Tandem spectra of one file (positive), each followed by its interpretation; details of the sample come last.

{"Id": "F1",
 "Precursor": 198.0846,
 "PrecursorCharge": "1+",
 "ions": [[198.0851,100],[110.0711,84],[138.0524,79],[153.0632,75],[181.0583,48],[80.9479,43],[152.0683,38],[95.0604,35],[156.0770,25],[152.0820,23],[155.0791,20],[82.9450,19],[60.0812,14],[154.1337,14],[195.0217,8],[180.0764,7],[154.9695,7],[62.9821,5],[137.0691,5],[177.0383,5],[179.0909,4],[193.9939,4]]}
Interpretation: Likely Citrulline, NC(=O)NCCCC(N)C(=O)O (C6H13N3O3, [M+Na]+). Observed at 0.3 min.
Annotated peaks: 198.0851 C6H13N3NaO3+ (precursor); 181.0583 C6H10N2NaO3+ loss of NH3; 156.0770 C6H10N3O2+ loss of H3NaO; 155.0791 C5H12N2NaO2+ loss of HNCO; 153.0632 C5H10N2NaO2+ loss of CH3NO; 138.0524 C5H9NNaO2+ loss of CH4N2O; 137.0691 C5H10N2NaO+ loss of CH3NO2; 110.0711 C5H8N3+ loss of CH5NaO3; 95.0604 C5H7N2+; 60.0812 C3H10N+
Chance of each structure for C6H13N3O3 [M+Na]+: Citrulline, NC(=O)NCCCC(N)C(=O)O 0.83; not listed 0.17

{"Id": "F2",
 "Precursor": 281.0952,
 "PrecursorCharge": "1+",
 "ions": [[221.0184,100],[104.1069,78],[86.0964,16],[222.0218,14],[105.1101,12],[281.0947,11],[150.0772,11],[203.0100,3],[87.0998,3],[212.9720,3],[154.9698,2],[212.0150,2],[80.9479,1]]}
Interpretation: [M+Na]+ of C8H20NO6P: Glycero-3-phosphocholine, C[N+](C)(C)CCOP(=O)([O-])OCC(O)CO. The selected precursor is its M+1 isotope peak. Observed at 0.3 min.

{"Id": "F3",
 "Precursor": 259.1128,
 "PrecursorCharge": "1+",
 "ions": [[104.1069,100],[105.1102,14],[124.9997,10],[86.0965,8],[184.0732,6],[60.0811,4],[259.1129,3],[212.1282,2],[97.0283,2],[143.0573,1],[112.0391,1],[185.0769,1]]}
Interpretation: The ion is C8H21NO6P+. The selected precursor is its M+1 isotope peak. Observed at 0.4 min.

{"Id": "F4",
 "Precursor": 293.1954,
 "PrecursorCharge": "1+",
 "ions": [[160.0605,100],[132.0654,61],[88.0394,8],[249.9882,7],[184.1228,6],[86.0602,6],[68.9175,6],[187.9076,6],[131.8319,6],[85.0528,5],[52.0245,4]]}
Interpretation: Fragments with one fitting formula: 88.0394 C3H6NO2+, 86.0602 C4H8NO+. Observed at 3.8 min.

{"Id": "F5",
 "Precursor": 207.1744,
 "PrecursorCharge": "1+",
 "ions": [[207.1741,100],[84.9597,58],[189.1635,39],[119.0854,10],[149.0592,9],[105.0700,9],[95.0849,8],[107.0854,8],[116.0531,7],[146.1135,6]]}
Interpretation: Tentative composition C14H23O+. Observed at 4.4 min.

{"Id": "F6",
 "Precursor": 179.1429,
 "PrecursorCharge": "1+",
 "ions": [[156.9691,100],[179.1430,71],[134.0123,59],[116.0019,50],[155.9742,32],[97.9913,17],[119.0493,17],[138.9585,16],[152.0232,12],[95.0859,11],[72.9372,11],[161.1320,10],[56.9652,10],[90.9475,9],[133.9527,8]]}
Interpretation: The ion is C12H19O+. This ion alone may not settle the call. Much of the strong signal is not assigned to this ion. Observed at 4.7 min.

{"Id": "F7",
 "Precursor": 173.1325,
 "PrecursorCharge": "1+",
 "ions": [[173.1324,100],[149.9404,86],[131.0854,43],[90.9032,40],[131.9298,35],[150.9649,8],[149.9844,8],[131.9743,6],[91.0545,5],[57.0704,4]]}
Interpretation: Tentative composition C13H17+. This spectrum alone may not be enough to confirm it. Much of the strong signal is not assigned to this ion. Observed at 4.9 min.

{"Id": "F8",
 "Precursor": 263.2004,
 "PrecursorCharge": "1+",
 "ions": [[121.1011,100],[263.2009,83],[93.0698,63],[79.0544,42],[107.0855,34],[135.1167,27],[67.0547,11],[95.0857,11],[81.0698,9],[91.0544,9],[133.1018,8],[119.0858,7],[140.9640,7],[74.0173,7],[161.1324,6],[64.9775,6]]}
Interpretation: A weak lead: FA 17:3;O, C17H28O3, [M+H-H2O]+. Observed at 4.9 min.
Annotated peaks: 263.2009 C17H27O2+ (precursor); 161.1324 C12H17+; 135.1167 C10H15+; 133.1018 C10H13+; 121.1011 C9H13+; 119.0858 C9H11+; 107.0855 C8H11+; 95.0857 C7H11+; 93.0698 C7H9+; 91.0544 C7H7+; 81.0698 C6H9+; 79.0544 C6H7+; 67.0547 C5H7+

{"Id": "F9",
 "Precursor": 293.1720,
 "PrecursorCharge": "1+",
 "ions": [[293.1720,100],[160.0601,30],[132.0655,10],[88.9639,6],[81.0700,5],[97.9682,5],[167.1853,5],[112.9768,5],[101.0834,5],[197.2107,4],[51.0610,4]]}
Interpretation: Fragments with one fitting formula: 160.0601 C6H10NO4+, 132.0655 C5H10NO3+, 81.0700 C6H9+. Observed at 5.2 min.

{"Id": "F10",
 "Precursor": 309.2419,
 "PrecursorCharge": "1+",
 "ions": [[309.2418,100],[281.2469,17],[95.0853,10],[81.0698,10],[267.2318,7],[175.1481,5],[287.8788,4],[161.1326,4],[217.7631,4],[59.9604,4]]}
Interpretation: Tentative composition C19H33O3+. Observed at 6.1 min.
Annotated peaks: 309.2418 C19H33O3+ (precursor); 281.2469 C18H33O2+ loss of CO; 267.2318 C17H31O2+ loss of C2H2O; 175.1481 C13H19+; 161.1326 C12H17+; 95.0853 C7H11+; 81.0698 C6H9+

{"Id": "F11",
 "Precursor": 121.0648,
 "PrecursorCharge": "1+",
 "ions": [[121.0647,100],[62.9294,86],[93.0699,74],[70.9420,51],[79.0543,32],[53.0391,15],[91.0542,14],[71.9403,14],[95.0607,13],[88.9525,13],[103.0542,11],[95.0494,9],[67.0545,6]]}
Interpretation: The ion is C8H9O+. Observed at 6.5 min.

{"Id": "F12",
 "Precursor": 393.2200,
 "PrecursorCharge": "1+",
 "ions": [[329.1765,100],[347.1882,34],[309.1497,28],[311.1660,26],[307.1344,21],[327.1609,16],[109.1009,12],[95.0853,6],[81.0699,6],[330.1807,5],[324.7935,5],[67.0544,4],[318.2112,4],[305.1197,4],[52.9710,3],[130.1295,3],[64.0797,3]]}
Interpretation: Fragments with one fitting formula: 109.1009 C8H13+, 95.0853 C7H11+, 81.0699 C6H9+. Observed at 8.2 min.

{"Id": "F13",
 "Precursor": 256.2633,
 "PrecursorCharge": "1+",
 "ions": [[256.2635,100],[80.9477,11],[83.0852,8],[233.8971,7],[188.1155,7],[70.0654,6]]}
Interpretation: Likely formula C16H33NO ([M+H]+, ion C16H34NO+). Observed at 8.6 min.

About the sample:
Sample origin: Mus musculus
MS platform: Q Exactive
Strain: C57BL/6N
Material: blood plasma
Treatment: vehicle (borate-buffered saline)
Social defeat: no (home cage control)
Method: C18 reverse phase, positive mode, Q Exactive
Setting: chronic disruption of rhythms
Latitude and longitude as deposited: 40.10 N, 107.25 W
Time: day 64
Study: ONR Primary - plasma
Keywords: GNPS, sleep, metabolomics
